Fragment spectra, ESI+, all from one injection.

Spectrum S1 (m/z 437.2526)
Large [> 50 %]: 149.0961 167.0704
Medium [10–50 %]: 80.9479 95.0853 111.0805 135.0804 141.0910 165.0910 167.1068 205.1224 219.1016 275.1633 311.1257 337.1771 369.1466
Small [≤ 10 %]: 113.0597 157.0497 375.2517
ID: Small ions: 95.0853 C7H11+. Formula candidates: C24H37O7+ 0.44. Elutes at 18.9 min.

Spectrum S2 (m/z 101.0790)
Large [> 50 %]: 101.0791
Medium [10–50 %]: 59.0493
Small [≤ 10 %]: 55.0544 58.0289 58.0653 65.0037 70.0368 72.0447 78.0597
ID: Unassigned. Elutes at 18.9 min.

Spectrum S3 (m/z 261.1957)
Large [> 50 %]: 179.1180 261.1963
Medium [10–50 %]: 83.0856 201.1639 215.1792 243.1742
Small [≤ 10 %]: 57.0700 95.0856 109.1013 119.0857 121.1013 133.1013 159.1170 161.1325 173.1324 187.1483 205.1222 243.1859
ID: Tentative composition C16H25N2O+. Elutes at 18.9 min.
Annotated peaks: 57.0700 C4H9+ | 83.0856 C6H11+ | 95.0856 C7H11+ | 109.1013 C8H13+ | 119.0857 C9H11+ | 121.1013 C9H13+ | 133.1013 C10H13+ | 159.1170 C12H15+ | 161.1325 C12H17+ | 173.1324 C13H17+ (loss of C3H8N2O) | 179.1180 C10H15N2O+ (loss of C6H10) | 187.1483 C14H19+ (loss of C2H6N2O) | 201.1639 C15H21+ (loss of CH4N2O) | 243.1859 C16H23N2+ (loss of H2O) | 261.1963 precursor

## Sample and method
MS platform: Q Exactive HF
Preparation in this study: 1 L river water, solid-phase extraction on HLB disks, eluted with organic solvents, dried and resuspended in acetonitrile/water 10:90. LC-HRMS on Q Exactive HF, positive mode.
Setting: river, Luxembourg monitoring
Extract: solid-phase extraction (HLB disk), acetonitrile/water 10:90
Method: LC-HRMS Q Exactive HF, positive mode
Material: river surface water
Project: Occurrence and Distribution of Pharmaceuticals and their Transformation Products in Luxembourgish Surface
